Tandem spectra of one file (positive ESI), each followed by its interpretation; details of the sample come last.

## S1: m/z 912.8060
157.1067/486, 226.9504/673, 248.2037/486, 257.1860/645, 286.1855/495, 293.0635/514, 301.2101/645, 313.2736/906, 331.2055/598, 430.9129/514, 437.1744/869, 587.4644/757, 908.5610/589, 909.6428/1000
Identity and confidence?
Best ion formula, uncertain: C58H106NO6+. It comes off at 527 s.

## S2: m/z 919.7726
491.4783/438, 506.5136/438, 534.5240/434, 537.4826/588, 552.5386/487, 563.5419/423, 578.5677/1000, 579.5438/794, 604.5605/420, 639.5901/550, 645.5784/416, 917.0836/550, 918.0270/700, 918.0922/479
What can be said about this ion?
Best ion formula, uncertain: C58H104NaO6+. It comes off at 688 s.

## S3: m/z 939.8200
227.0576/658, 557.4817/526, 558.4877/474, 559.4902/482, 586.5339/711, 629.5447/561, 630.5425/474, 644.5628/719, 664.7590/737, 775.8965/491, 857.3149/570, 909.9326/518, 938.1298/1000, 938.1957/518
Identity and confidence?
Best ion formula, uncertain: C60H108NO6+. What was isolated is the M+1 isotope of that ion. It comes off at 694 s.

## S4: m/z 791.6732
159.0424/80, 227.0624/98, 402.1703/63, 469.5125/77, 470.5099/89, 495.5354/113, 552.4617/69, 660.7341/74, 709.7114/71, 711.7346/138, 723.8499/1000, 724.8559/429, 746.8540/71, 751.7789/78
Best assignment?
Best ion formula, uncertain: C54H88NaO2+. A better scan would help confirm this. Much of the strong signal is not assigned to this ion. It comes off at 696 s.

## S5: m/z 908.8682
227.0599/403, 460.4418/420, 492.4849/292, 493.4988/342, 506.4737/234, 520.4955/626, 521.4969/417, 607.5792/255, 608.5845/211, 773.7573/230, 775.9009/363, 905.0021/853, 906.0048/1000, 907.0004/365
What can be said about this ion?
Best ion formula, uncertain: C57H114NO6+. It comes off at 739 s.

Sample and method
Organism: Cyanobacteria
Mass spectrometer: maXis
Study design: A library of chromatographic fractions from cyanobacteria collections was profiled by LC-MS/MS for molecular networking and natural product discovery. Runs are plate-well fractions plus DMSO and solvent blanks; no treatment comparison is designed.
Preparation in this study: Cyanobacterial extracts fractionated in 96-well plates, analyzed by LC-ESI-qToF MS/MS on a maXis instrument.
Run details: method: LC-ESI-qToF MS/MS, maXis
Data set: Cyanobacteria
MassIVE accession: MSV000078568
